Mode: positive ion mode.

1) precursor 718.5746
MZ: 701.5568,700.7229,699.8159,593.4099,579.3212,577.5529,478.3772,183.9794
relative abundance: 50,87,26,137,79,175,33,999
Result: Tentative composition C40H81NO7P+. Retention time: 63.9 min.

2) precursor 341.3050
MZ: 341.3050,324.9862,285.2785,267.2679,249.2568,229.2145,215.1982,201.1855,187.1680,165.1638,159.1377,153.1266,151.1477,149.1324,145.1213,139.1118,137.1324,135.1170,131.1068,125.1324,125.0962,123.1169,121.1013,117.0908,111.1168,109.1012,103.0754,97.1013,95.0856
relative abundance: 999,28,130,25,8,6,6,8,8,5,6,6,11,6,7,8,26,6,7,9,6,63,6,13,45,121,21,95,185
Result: Probably MG 18:0, C21H42O4, as [M+H-H2O]+. Confidence 0.83. Retention time: 64.2 min.
Assigned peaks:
- 95.0856: C7H11+
- 97.1013: C7H13+
- 103.0754: C5H11O2+
- 109.1012: C8H13+
- 111.1168: C8H15+
- 117.0908: C6H13O2+
- 123.1169: C9H15+
- 125.1324: C9H17+
- 137.1324: C10H17+
- 139.1118: C9H15O+
- 151.1477: C11H19+
- 201.1855: C12H25O2+
- 249.2568: C18H33+ (C3H8O3 lost)
- 267.2679: C18H35O+ (C3H6O2 lost)
- 285.2785: C18H37O2+ (C3H4O lost)
- 341.3050: precursor

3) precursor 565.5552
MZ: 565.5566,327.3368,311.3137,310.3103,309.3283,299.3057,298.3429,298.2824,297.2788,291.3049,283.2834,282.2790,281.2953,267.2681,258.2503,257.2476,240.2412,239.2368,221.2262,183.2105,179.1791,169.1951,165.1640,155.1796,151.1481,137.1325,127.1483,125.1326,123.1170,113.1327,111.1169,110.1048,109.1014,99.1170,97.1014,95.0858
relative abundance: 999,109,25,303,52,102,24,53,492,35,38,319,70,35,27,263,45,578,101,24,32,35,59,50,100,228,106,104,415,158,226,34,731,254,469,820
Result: Formula candidates: C37H73O3+ (score 0.65, explains 80%). Top candidate: [M+H]+ of C37H72O3. Assuming C37H73O3+: fragment formulas: 297.2788 C19H37O2+, 291.3049 C21H39+, 267.2681 C18H35O+, 257.2476 C16H33O2+, 239.2368 C16H31O+, 221.2262 C16H29+, 169.1951 C12H25+, 165.1640 C12H21+, 155.1796 C11H23+, 151.1481 C11H19+, 137.1325 C10H17+, 127.1483 C9H19+, 125.1326 C9H17+, 123.1170 C9H15+, 113.1327 C8H17+, 111.1169 C8H15+, 109.1014 C8H13+, 99.1170 C7H15+, 97.1014 C7H13+, 95.0858 C7H11+. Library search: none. Retention time: 64.2 min.

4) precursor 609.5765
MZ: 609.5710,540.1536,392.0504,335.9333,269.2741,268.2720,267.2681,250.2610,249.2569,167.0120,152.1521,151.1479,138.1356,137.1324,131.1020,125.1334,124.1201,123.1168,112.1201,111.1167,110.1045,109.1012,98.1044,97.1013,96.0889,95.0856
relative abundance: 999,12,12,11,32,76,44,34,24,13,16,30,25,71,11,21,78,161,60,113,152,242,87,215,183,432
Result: Low-mass fragments fit 151.1479 C11H19+, 137.1324 C10H17+, 123.1168 C9H15+, 111.1167 C8H15+, 109.1012 C8H13+, 97.1013 C7H13+, 95.0856 C7H11+. No confident formula. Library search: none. Retention time: 64.3 min.

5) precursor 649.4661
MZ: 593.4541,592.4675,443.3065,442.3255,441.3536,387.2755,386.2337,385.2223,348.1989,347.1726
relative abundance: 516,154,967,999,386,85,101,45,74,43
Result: Tentative composition C42H64O3P+. What was isolated is the M+2 isotope of that ion. Retention time: 64.4 min.

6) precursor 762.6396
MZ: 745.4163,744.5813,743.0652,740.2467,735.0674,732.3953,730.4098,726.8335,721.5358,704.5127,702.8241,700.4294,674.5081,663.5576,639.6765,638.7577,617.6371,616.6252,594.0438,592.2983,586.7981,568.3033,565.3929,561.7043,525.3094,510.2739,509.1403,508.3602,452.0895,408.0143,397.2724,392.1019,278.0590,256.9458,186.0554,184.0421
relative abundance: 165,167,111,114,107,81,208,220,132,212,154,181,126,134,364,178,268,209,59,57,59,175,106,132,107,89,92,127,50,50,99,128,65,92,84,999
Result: Tentative composition C43H89NO7P+. This scan alone may not settle the call. Retention time: 64.6 min.

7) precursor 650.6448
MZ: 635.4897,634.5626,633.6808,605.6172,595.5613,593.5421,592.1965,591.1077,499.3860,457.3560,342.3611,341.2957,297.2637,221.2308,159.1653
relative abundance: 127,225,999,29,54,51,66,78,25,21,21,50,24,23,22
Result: The ion is C42H84NO3+. This scan alone may not settle the call. Much of the strong signal is not assigned to this ion. Retention time: 64.8 min.

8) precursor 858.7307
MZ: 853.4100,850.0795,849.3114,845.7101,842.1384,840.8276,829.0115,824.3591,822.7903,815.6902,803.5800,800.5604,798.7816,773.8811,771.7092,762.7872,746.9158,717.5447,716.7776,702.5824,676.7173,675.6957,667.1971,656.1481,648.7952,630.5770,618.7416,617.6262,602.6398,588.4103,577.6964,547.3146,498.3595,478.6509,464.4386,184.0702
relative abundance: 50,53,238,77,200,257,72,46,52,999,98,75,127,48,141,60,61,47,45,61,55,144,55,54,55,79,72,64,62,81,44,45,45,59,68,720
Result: Tentative composition C50H101NO7P+. Retention time: 64.8 min.

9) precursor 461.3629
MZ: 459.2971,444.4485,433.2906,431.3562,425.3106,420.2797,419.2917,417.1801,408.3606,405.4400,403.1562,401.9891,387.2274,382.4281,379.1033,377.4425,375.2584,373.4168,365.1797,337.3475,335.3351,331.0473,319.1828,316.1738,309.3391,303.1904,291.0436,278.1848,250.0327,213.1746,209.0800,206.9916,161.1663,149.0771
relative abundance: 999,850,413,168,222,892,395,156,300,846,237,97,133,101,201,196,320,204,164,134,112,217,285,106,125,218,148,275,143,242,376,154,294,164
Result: Tentative composition C29H49O4+. Retention time: 64.9 min.

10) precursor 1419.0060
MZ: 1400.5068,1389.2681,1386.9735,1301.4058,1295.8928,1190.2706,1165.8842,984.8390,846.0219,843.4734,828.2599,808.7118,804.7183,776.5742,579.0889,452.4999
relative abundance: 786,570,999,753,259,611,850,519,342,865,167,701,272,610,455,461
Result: Tentative composition C77H146NO17P2+. Retention time: 64.9 min.

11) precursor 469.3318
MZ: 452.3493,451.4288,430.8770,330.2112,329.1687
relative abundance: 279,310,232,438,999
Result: Tentative composition C30H45O4+. Retention time: 65.2 min.

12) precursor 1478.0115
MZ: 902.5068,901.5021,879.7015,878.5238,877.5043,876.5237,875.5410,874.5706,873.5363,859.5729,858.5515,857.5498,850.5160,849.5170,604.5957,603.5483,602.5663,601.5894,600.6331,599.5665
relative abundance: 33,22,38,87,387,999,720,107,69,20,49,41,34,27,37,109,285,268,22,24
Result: Tentative composition C81H148NaO17P2+. This scan alone may not settle the call. Much of the strong signal is not assigned to this ion. Retention time: 65.3 min.

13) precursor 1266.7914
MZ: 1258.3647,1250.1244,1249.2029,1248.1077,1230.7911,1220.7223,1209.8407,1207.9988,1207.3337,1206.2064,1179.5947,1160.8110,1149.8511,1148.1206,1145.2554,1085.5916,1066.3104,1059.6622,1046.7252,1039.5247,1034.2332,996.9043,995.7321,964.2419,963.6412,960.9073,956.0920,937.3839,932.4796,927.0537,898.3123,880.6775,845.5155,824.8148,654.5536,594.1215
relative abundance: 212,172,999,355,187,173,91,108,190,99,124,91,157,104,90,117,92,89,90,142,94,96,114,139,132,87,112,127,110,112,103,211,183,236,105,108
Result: Tentative composition C62H104N15O13+. Retention time: 65.4 min.

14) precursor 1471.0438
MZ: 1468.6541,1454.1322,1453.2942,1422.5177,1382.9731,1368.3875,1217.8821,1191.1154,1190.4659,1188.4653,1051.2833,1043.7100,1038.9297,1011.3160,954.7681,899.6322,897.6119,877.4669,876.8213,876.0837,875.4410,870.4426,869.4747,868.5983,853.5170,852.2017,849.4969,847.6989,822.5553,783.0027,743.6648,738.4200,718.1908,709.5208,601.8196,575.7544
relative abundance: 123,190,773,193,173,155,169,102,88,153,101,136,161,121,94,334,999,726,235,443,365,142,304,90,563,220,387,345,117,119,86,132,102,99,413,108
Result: Tentative composition C81H150NO17P2+. This ion alone may not settle the call. Much of the strong signal is not assigned to this ion. Retention time: 65.4 min.

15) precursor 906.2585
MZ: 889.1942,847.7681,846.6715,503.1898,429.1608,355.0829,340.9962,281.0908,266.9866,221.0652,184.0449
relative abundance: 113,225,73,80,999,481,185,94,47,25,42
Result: Reads as siloxane background ion. This scan alone may not settle the call. Confidence 0.93. Retention time: 65.7 min.

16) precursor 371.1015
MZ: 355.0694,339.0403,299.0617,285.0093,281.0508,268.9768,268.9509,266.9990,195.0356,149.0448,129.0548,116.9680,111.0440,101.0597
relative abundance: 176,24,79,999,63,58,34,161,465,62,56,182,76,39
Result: Reads as siloxane background ion. Confidence 0.95. Retention time: 65.8 min.

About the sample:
Species: Homo sapiens
MS platform: LTQ Orbitrap Velos
Run details: time: 0 h; extract: MPLEx chloroform/methanol, organic phase (lipids); treatment: mock infection; strain: Calu-3; material: cultured lung cells, lipid extract; method: lipidomics LC-MS/MS, positive mode, C18 column, LTQ Orbitrap Velos
Data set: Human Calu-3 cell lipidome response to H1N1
